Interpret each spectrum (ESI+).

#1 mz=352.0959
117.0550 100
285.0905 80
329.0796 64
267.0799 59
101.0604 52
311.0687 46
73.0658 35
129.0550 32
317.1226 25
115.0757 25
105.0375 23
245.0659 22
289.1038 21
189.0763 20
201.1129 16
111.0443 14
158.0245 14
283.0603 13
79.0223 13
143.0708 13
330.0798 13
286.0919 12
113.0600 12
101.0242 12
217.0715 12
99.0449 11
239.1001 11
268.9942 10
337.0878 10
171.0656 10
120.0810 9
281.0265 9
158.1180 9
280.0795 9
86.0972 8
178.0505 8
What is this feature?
Fragments with one fitting formula: 143.0708 C7H11O3+, 129.0550 C6H9O3+, 120.0810 C8H10N+, 117.0550 C5H9O3+, 115.0757 C6H11O2+, 101.0604 C5H9O2+, 101.0242 C4H5O3+, 99.0449 C5H7O2+, 86.0972 C5H12N+, 73.0658 C4H9O+. No formula scored well. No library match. RT = 3.4 min

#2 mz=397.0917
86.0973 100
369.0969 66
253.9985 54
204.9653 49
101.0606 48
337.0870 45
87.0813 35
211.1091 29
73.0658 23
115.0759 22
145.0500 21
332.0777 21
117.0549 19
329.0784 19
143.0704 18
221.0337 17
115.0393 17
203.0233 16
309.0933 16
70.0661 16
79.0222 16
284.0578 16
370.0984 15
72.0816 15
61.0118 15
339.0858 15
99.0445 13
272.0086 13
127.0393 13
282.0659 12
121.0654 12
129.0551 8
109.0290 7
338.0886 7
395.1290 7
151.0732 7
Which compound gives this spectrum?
Losses from the precursor: CO to 369.0969. Fragments with one fitting formula: 129.0551 C6H9O3+, 117.0549 C5H9O3+, 115.0759 C6H11O2+, 115.0393 C5H7O3+, 109.0290 C6H5O2+, 101.0606 C5H9O2+, 99.0445 C5H7O2+, 87.0813 C5H11O+, 86.0973 C5H12N+, 73.0658 C4H9O+, 72.0816 C4H10N+, 70.0661 C4H8N+. Often a marker: 86.0973 (leucine or isoleucine immonium), 70.0661 (proline immonium); isomers are possible. Tentative formulas, best first: C13H21N2O10S+ (100% of fragment height). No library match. RT = 3.5 min

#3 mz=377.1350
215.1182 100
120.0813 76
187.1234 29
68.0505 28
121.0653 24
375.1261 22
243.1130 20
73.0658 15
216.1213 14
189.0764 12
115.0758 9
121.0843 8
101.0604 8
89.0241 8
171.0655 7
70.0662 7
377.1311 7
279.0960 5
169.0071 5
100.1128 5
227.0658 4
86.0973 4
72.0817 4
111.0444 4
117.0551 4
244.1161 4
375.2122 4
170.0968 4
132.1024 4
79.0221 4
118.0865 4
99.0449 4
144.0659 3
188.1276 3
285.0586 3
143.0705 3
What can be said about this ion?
Fragments with one fitting formula: 120.0813 C8H10N+, 115.0758 C6H11O2+, 101.0604 C5H9O2+, 89.0241 C3H5O3+, 73.0658 C4H9O+, 70.0662 C4H8N+, 68.0505 C4H6N+. Often a marker: 120.0813 (phenylalanine immonium); isomers are possible. No formula scored well. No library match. RT = 3.5 min

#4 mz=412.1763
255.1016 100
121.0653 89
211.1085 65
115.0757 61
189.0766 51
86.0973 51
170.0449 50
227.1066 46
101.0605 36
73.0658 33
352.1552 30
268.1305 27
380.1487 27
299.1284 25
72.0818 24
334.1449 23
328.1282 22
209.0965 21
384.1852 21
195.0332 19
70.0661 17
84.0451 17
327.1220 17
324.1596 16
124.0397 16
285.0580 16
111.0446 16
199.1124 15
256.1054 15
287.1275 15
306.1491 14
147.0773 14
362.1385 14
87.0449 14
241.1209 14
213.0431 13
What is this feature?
Losses from the precursor: C2H4O2 to 352.1552, C8H13NO5 to 209.0965. Fragments with one fitting formula: 124.0397 C6H6NO2+, 115.0757 C6H11O2+, 111.0446 C6H7O2+, 101.0605 C5H9O2+, 87.0449 C4H7O2+, 86.0973 C5H12N+, 84.0451 C4H6NO+, 73.0658 C4H9O+, 72.0818 C4H10N+, 70.0661 C4H8N+. Often a marker: 86.0973 (leucine or isoleucine immonium), 84.0451 (glutamate or glutamine fragment), 70.0661 (proline immonium); isomers are possible. No formula scored well. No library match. RT = 3.5 min

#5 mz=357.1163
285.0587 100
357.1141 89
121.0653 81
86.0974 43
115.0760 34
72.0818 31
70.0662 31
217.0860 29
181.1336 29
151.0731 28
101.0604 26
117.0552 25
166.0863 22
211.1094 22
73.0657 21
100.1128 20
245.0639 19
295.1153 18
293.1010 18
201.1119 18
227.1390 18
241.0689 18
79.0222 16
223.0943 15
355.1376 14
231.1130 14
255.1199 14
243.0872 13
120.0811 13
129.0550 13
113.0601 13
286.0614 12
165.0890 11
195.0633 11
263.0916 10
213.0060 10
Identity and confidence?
Losses from the precursor: CH2O2 + H2O to 293.1010, C6H10O5 to 195.0633. Fragments with one fitting formula: 129.0550 C6H9O3+, 120.0811 C8H10N+, 117.0552 C5H9O3+, 115.0760 C6H11O2+, 113.0601 C6H9O2+, 101.0604 C5H9O2+, 100.1128 C6H14N+, 86.0974 C5H12N+, 73.0657 C4H9O+, 72.0818 C4H10N+, 70.0662 C4H8N+. Often a marker: 86.0974 (leucine or isoleucine immonium), 70.0662 (proline immonium); isomers are possible. No formula scored well. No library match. RT = 3.5 min

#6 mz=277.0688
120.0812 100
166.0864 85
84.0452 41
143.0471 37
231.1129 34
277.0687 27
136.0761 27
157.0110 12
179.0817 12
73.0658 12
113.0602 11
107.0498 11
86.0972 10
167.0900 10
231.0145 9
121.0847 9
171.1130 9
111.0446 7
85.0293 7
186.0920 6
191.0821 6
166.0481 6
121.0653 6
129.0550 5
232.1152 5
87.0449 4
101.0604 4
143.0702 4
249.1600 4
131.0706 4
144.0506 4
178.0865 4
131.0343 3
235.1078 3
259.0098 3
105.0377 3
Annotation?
Fragments with one fitting formula: 113.0602 C6H9O2+, 111.0446 C6H7O2+, 107.0498 C7H7O+, 86.0972 C5H12N+, 85.0293 C4H5O2+, 84.0452 C4H6NO+, 73.0658 C4H9O+. Often a marker: 84.0452 (glutamate or glutamine fragment); isomers are possible. No formula scored well. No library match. RT = 3.5 min

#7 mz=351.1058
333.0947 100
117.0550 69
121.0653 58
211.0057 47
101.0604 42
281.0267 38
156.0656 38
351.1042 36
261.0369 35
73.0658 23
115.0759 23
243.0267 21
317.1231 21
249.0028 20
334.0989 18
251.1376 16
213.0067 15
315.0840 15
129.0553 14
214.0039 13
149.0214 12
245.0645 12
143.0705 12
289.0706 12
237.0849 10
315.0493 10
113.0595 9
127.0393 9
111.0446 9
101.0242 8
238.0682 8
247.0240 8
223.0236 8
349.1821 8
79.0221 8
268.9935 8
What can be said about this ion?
Fragments with one fitting formula: 129.0553 C6H9O3+, 117.0550 C5H9O3+, 115.0759 C6H11O2+, 111.0446 C6H7O2+, 101.0604 C5H9O2+, 101.0242 C4H5O3+, 73.0658 C4H9O+. No formula scored well. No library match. RT = 3.5 min

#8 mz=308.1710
101.0605 100 C5H9O2+
73.0658 80 C4H9O+
273.1333 54 C13H21O6+
201.0761 40
211.0055 39
101.0241 24 C4H5O3+
121.0654 13
194.0565 13
261.1344 11 C12H21O6+
117.0552 11 C5H9O3+
143.0705 10 C7H11O3+
183.0655 9
274.1372 8
195.0383 8
78.9680 8
155.0704 8 C8H11O3+
113.0602 7 C6H9O2+
102.0637 7
129.0189 7 C5H5O4+
105.0012 7
55.0554 6
173.0813 6 C8H13O4+
87.0449 5 C4H7O2+
120.0812 5
85.0655 5 C5H9O+
105.0707 5 C8H9+
139.0389 4 C7H7O3+
129.0552 4 C6H9O3+
219.0663 4
189.0763 4 C8H13O5+
271.0601 4
127.0761 4
262.1075 4
115.0758 4
86.0972 4
181.0863 4
Identity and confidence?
Best ion formula, uncertain: C13H26NO7+. RT = 3.5 min

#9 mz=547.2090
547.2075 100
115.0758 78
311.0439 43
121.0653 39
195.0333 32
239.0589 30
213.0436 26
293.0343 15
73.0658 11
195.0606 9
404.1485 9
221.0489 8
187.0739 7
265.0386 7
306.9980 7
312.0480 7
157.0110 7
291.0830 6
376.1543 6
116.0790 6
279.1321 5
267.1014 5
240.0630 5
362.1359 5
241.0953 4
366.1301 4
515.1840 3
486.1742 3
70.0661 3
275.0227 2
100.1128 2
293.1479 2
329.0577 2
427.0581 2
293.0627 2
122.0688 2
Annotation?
Fragments with one fitting formula: 115.0758 C6H11O2+, 73.0658 C4H9O+. No formula scored well. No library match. RT = 3.5 min

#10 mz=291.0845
219.0267 100 C9H8NaO5+
101.0605 96 C5H9O2+
117.0551 90 C5H9O3+
291.0839 89 C13H16NaO6+ precursor
73.0658 57 C4H9O+
101.0241 29 C4H5O3+
85.0292 28 C4H5O2+
221.0452 28 C11H9O5+
193.0500 22 C10H9O4+
289.1282 19
105.0376 17
57.0346 14 C3H5O+
113.0602 13 C6H9O2+
217.0705 13 C9H13O6+
151.0392 12 C8H7O3+
171.0654 11 C8H11O4+
127.0759 11 C7H11O2+
111.0445 10 C6H7O2+
220.0298 10
55.0553 10 C4H7+
129.0550 10 C6H9O3+
211.1444 9
143.0707 9 C7H11O3+
157.0108 9 C4H6NaO5+
120.0812 9
121.0653 9
83.0500 9 C5H7O+
99.0448 8 C5H7O2+
201.0762 8 C9H13O5+
69.0346 8 C4H5O+
87.0450 8 C4H7O2+
172.0967 8
232.9797 8
118.0583 8
130.0504 8
159.0421 7 C8H8NaO2+
What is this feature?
Best ion formula, uncertain: C13H16NaO6+. Another ion of the same compound would help confirm this. RT = 3.5 min

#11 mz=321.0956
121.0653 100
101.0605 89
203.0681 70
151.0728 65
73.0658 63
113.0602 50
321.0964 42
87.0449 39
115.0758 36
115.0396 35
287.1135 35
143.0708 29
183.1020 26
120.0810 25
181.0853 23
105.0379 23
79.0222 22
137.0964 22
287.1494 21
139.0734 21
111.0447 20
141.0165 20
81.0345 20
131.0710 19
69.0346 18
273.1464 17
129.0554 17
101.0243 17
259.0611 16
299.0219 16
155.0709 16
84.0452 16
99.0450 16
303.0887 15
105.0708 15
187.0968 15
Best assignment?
Fragments with one fitting formula: 155.0709 C8H11O3+, 143.0708 C7H11O3+, 131.0710 C6H11O3+, 129.0554 C6H9O3+, 120.0810 C8H10N+, 115.0758 C6H11O2+, 115.0396 C5H7O3+, 113.0602 C6H9O2+, 111.0447 C6H7O2+, 105.0708 C8H9+, 101.0605 C5H9O2+, 101.0243 C4H5O3+, 99.0450 C5H7O2+, 87.0449 C4H7O2+, 84.0452 C4H6NO+, 81.0345 C5H5O+, 73.0658 C4H9O+. Often a marker: 120.0810 (phenylalanine immonium), 84.0452 (glutamate or glutamine fragment); isomers are possible. No formula scored well. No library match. RT = 3.6 min

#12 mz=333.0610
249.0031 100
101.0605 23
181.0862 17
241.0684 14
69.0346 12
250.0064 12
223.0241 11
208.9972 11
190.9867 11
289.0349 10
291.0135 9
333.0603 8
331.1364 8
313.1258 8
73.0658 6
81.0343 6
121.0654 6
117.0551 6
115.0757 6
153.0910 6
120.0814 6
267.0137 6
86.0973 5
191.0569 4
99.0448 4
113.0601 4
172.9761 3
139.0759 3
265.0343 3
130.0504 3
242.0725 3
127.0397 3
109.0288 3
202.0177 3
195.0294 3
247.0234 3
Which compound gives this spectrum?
Fragments with one fitting formula: 120.0814 C8H10N+, 117.0551 C5H9O3+, 115.0757 C6H11O2+, 101.0605 C5H9O2+, 86.0973 C5H12N+, 81.0343 C5H5O+, 73.0658 C4H9O+, 69.0346 C4H5O+. Tentative formulas, best first: C10H14N4O7P+ (81% of fragment height). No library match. RT = 3.6 min

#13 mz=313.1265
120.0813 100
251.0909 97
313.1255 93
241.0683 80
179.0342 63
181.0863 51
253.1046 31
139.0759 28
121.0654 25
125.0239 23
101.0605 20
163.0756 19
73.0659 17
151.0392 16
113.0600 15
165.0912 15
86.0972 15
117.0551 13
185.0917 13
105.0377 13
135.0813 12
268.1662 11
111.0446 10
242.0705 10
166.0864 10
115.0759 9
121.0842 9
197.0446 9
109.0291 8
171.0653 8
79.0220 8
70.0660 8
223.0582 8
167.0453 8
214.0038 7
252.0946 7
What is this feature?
Losses from the precursor: C5H8O4 to 181.0863. Fragments with one fitting formula: 120.0813 C8H10N+, 117.0551 C5H9O3+, 115.0759 C6H11O2+, 111.0446 C6H7O2+, 109.0291 C6H5O2+, 101.0605 C5H9O2+, 86.0972 C5H12N+, 73.0659 C4H9O+, 70.0660 C4H8N+. Often a marker: 120.0813 (phenylalanine immonium), 86.0972 (leucine or isoleucine immonium); isomers are possible. No formula scored well. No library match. RT = 3.6 min

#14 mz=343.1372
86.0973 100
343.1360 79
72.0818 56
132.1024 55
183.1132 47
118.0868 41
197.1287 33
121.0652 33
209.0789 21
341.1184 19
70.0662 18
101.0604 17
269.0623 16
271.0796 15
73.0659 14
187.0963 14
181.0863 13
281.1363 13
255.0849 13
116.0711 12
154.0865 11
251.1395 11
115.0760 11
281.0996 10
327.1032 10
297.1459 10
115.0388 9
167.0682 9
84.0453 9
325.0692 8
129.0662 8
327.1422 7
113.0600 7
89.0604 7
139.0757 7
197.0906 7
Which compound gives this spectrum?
Losses from the precursor: C6H10O5 to 181.0863. Fragments with one fitting formula: 132.1024 C6H14NO2+, 129.0662 C5H9N2O2+, 118.0868 C5H12NO2+, 116.0711 C5H10NO2+, 115.0760 C6H11O2+, 115.0388 C5H7O3+, 101.0604 C5H9O2+, 89.0604 C4H9O2+, 86.0973 C5H12N+, 84.0453 C4H6NO+, 73.0659 C4H9O+, 72.0818 C4H10N+, 70.0662 C4H8N+. Often a marker: 86.0973 (leucine or isoleucine immonium), 70.0662 (proline immonium); isomers are possible. No formula scored well. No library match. RT = 3.6 min

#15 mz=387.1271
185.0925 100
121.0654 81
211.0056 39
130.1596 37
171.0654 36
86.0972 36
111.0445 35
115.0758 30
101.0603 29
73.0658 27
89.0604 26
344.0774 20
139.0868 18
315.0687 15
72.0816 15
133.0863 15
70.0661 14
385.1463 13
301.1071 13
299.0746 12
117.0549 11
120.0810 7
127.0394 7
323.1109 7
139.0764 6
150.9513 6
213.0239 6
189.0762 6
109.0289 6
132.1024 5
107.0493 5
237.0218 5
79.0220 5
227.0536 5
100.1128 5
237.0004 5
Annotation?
Fragments with one fitting formula: 139.0764 C8H11O2+, 132.1024 C6H14NO2+, 130.1596 C8H20N+, 127.0394 C6H7O3+, 120.0810 C8H10N+, 117.0549 C5H9O3+, 115.0758 C6H11O2+, 111.0445 C6H7O2+, 109.0289 C6H5O2+, 101.0603 C5H9O2+, 100.1128 C6H14N+, 89.0604 C4H9O2+, 86.0972 C5H12N+, 73.0658 C4H9O+, 72.0816 C4H10N+, 70.0661 C4H8N+. Often a marker: 89.0604 (polyethylene glycol unit), 86.0972 (leucine or isoleucine immonium); isomers are possible. No formula scored well. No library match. RT = 3.6 min

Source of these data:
Species: Fusarium fujikuroi
Acquired on: Q Exactive
Material: culture extract
Treatment: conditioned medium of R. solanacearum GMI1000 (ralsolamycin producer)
Medium: low-nitrogen ICI medium (6 mM NH4NO3)
Dataset: Fusarium
MassIVE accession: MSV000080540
